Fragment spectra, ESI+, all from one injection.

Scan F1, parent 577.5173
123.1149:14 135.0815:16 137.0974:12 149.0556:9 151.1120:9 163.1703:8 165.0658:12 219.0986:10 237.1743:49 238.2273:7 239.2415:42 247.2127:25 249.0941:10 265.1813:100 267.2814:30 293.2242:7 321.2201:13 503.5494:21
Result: Ion formula C37H69O4+; adduct and structure open. A better scan would help confirm this. tR 20.9 min.

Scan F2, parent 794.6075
184.0020:100 264.2065:10 526.3216:14 614.5676:18[C44H72N+] 632.6309:6[C42H82NO2+] 652.6635:11 653.5521:60[C43H73O4+] 734.5057:9 735.5376:5 750.4915:13 751.4789:8
Result: Best ion formula, uncertain: C46H85NO7P+. A better scan would help confirm this. Estimated probability 0.72. tR 21.4 min.

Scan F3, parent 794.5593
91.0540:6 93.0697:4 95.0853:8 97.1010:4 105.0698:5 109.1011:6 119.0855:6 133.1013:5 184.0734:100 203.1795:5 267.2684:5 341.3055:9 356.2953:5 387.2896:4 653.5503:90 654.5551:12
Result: Small ions: 133.1013 C10H13+, 119.0855 C9H11+, 109.1011 C8H13+, 95.0853 C7H11+, 91.0540 C7H7+. No confident formula. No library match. tR 21.5 min.

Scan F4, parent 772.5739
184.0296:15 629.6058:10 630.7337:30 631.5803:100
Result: Best ion formula, uncertain: C43H81NO8P+. What was isolated is the M+2 isotope of that ion. tR 21.7 min.

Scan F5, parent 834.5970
146.9819:52[C2H5NaO4P+] 184.0734:5 341.3053:11[C21H41O3+] 491.2533:5[C25H41NaO6P+] 629.5504:19 651.5315:100 775.5233:15[C43H77NaO8P+ loss of C3H9N] 834.5985:4[precursor]
Result: Best ion formula, uncertain: C46H86NNaO8P+. Class: Glycerophospholipids. Estimated probability 0.59. tR 21.7 min.

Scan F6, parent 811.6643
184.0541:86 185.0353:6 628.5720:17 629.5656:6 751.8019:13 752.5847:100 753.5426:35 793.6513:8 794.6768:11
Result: Best ion formula, uncertain: C47H92N2O6P+. A better scan would help confirm this. Some main peaks are unassigned, so the spectrum may be mixed. tR 22.1 min.

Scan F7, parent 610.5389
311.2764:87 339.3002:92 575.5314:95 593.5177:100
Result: Best ion formula, uncertain: C37H72NO5+. A better scan would help confirm this. tR 22.1 min.

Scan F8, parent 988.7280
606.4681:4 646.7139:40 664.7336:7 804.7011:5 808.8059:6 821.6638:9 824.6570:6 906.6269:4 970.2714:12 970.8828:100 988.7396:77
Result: Best ion formula, uncertain: C54H102NO14+. This ion alone may not settle the call. tR 22.6 min.

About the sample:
Organism: Homo sapiens
Instrument: LTQ Orbitrap Velos
Material: cultured cells (lipid extract)
Treatment: Zika virus infection
Method: positive ion mode lipidomics, LC-MS/MS
Strain: Huh7 cell line
Time: 48 h post infection
Project: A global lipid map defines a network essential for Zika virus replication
Keywords: lipidomics, Zika virus
Repository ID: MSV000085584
